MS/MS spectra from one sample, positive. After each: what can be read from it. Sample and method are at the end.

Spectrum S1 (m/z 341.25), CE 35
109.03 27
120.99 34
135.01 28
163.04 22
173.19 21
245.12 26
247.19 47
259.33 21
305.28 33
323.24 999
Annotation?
Ion formula probably C23H33O2+. The call may need more than this one scan. RT = 59.0 min

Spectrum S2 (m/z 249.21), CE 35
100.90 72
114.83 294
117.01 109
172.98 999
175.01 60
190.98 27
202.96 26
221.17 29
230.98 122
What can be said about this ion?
Ion formula probably C13H29O4+. The call may need more than this one scan. RT = 58.5 min

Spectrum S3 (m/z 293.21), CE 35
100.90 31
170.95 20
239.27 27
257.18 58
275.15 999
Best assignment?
Ion formula probably C18H29O3+. The call may need more than this one scan. RT = 59.5 min

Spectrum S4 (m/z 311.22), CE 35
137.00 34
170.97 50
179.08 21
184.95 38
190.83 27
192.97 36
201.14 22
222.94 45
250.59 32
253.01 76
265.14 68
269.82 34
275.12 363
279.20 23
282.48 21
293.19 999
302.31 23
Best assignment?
Ion formula probably C18H31O4+. The call may need more than this one scan. RT = 59.2 min

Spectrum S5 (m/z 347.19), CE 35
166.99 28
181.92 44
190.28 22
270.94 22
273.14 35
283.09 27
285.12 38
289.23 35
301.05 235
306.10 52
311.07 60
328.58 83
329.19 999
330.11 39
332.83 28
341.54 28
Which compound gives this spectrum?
Ion formula probably C20H27O5+. The call may need more than this one scan. RT = 58.8 min

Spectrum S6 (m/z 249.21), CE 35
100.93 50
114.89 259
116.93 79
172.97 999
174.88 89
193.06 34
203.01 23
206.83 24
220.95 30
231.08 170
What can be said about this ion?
Ion formula probably C13H29O4+. The call may need more than this one scan. RT = 59.4 min

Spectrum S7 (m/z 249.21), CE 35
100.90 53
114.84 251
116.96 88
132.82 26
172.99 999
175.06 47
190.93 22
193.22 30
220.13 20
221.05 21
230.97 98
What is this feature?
Ion formula probably C13H29O4+. The call may need more than this one scan. RT = 58.9 min

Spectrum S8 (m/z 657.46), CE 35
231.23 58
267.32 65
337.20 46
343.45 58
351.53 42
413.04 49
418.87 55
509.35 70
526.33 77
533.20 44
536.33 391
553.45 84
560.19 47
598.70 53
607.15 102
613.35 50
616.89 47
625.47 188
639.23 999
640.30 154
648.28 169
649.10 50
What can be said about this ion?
Ion formula probably C36H65O10+. The call may need more than this one scan. RT = 59.8 min

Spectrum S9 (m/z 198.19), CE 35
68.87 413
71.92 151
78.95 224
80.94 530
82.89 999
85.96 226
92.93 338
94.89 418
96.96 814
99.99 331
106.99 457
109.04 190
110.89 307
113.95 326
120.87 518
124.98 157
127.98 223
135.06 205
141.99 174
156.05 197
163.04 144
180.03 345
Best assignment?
Ion formula probably C12H24NO+. The call may need more than this one scan. RT = 58.6 min

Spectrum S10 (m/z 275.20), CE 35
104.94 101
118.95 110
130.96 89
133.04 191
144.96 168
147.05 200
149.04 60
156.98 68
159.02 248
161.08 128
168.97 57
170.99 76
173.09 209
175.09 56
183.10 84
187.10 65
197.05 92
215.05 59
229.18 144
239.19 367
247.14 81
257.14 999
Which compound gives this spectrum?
Ion formula probably C18H27O2+. The call may need more than this one scan. RT = 59.9 min

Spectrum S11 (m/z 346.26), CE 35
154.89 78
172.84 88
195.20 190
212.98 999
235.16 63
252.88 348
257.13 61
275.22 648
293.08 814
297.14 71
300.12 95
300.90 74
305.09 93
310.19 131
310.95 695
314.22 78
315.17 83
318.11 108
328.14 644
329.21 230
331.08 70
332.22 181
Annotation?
Ion formula probably C18H36NO5+. The call may need more than this one scan. RT = 60.1 min

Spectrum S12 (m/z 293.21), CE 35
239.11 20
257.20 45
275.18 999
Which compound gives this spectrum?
Ion formula probably C18H29O3+. The call may need more than this one scan. RT = 59.5 min

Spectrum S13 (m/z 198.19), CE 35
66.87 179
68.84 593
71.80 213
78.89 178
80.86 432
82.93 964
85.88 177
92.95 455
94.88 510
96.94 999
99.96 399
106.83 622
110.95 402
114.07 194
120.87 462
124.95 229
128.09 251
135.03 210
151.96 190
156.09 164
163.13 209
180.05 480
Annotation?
Ion formula probably C12H24NO+. The call may need more than this one scan. RT = 58.5 min

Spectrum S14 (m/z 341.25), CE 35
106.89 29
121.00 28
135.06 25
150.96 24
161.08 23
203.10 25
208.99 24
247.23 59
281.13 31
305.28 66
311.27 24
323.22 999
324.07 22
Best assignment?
Ion formula probably C23H33O2+. The call may need more than this one scan. RT = 59.2 min

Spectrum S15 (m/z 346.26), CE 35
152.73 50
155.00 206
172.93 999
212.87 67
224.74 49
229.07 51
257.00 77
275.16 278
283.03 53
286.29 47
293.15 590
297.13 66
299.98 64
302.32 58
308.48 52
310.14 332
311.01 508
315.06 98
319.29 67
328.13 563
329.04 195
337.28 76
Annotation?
Ion formula probably C18H36NO5+. The call may need more than this one scan. RT = 59.1 min

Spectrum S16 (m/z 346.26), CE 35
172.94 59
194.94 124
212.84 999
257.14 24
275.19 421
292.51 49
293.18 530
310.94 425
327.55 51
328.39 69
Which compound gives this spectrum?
Ion formula probably C18H36NO5+. The call may need more than this one scan. RT = 59.5 min

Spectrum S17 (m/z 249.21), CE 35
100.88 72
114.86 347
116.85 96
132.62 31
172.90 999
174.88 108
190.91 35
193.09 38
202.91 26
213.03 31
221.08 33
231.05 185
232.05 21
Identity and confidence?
Ion formula probably C13H29O4+. The call may need more than this one scan. RT = 59.4 min

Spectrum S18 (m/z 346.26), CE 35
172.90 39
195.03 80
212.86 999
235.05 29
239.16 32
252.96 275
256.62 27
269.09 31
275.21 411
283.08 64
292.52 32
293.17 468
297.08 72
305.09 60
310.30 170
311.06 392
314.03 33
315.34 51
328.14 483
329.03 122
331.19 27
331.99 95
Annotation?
Ion formula probably C18H36NO5+. The call may need more than this one scan. RT = 60.1 min

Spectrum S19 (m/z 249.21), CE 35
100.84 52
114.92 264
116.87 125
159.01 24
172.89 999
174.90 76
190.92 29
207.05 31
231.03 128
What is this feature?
Ion formula probably C13H29O4+. The call may need more than this one scan. RT = 59.0 min

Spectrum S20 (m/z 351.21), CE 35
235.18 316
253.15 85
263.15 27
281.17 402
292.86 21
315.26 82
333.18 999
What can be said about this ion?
Ion formula probably C20H31O5+. The call may need more than this one scan. RT = 59.6 min

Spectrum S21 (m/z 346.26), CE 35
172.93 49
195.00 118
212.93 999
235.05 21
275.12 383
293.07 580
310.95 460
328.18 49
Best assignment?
Ion formula probably C18H36NO5+. The call may need more than this one scan. RT = 59.6 min

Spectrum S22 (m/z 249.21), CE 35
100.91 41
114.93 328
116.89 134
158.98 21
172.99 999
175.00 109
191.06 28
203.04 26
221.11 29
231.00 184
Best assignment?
Ion formula probably C13H29O4+. The call may need more than this one scan. RT = 60.2 min

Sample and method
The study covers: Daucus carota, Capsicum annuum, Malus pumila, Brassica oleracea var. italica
Acquired on: LTQ-FT (Thermo Fisher Scientific)
Sample metadata: isolate: KDRI2022_SE62_KP005; organism: Brassica rapa var. pekinensis; tissue: shoot
Title: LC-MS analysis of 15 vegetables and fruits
